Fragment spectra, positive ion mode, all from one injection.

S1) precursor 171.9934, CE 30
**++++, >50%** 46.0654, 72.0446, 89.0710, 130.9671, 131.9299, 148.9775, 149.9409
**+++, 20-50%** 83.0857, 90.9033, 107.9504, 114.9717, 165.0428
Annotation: Likely inorganic or metal-containing ion. A better scan would help confirm this. Estimated probability 0.78. Observed at 265 s.

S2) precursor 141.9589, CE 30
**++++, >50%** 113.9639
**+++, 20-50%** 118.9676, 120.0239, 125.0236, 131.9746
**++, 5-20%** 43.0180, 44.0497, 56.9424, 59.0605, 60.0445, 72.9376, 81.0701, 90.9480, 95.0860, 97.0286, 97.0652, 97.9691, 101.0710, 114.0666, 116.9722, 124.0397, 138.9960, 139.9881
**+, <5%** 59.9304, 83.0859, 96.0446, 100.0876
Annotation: Likely inorganic or metal-containing ion. Estimated probability 0.80. Observed at 265 s.

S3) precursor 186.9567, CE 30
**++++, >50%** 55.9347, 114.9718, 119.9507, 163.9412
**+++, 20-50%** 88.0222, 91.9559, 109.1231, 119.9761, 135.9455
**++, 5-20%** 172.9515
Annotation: Likely inorganic or metal-containing ion. Estimated probability 0.80. Observed at 265 s.

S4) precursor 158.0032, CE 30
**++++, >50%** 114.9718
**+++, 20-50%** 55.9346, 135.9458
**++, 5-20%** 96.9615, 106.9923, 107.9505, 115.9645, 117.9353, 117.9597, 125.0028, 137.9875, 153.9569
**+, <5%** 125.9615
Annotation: Likely inorganic or metal-containing ion. Estimated probability 0.80. Observed at 265 s.

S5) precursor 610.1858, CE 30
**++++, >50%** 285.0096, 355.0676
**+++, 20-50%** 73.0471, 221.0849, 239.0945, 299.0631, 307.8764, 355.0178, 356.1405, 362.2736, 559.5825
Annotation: Likely siloxane background ion. Estimated probability 0.95. Observed at 265 s.

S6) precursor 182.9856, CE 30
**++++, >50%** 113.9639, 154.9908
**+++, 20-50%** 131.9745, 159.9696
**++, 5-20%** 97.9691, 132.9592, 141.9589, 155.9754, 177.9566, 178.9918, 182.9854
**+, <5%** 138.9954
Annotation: Likely inorganic or metal-containing ion. Estimated probability 0.80. Observed at 266 s.

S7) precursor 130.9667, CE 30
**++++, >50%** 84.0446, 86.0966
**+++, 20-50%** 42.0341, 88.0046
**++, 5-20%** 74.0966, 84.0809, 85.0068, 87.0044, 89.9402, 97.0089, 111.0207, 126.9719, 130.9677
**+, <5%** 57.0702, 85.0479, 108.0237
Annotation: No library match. No confident formula. Observed at 266 s.

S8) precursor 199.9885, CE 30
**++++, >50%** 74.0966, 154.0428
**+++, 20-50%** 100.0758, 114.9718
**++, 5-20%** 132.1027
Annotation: Likely iron adduct ion: FeC5H8N2O3+. A better scan would help confirm this. Estimated probability 0.93. Observed at 266 s.

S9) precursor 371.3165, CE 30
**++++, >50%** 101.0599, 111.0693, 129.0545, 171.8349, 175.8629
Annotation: Fragments: 129.0545 C6H9O3+, 101.0599 C5H9O2+. Composition C22H43O4+; not identified further. Some main peaks are unassigned, so the spectrum may be mixed. Observed at 266 s.

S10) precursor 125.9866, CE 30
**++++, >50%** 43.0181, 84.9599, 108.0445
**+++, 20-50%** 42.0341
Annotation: Likely inorganic or metal-containing ion. A better scan would help confirm this. Estimated probability 0.78. The spectrum may be mixed. Observed at 266 s.

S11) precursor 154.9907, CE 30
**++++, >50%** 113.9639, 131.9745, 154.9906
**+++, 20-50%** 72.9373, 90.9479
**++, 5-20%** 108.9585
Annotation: Likely inorganic or metal-containing ion. Estimated probability 0.80. Observed at 267 s.

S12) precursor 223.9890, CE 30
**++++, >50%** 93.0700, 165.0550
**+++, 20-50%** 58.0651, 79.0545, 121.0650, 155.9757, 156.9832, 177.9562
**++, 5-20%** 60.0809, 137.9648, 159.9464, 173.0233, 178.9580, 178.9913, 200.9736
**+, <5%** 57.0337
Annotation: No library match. No confident formula. The spectrum may be mixed. Observed at 267 s.

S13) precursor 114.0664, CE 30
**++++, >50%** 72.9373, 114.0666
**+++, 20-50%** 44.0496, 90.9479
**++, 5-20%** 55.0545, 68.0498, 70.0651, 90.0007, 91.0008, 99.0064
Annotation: Best ion formula, uncertain: C4H8N3O+. The call may need more than this one scan. The spectrum may be mixed. Observed at 267 s.

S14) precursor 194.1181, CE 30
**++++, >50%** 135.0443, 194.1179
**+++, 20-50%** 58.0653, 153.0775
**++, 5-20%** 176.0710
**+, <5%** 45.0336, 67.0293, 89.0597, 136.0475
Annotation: Fragments: 135.0443 C8H7O2+, 58.0653 C3H8N+, 45.0336 C2H5O+. C11H16NO2+; most likely C11H15NO2 as [M+H]+. No structure assigned. Estimated probability 0.78. Observed at 267 s.

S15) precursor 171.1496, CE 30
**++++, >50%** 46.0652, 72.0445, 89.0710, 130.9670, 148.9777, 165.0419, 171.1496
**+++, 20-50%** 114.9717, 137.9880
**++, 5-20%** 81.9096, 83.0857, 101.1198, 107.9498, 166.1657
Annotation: Fragment formulas: 89.0710 C3H9N2O+, 72.0445 C3H6NO+, 46.0652 C2H8N+. C9H19N2O+; most likely C9H18N2O as [M+H]+. No structure assigned. Observed at 267 s.

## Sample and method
Acquired on: Thermo Orbitrap Exploris 120
Group: thermophile
Material: sterilized milk culture
Method: positive ion mode
Treatment: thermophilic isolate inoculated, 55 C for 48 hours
Strain: isolate DR1
Run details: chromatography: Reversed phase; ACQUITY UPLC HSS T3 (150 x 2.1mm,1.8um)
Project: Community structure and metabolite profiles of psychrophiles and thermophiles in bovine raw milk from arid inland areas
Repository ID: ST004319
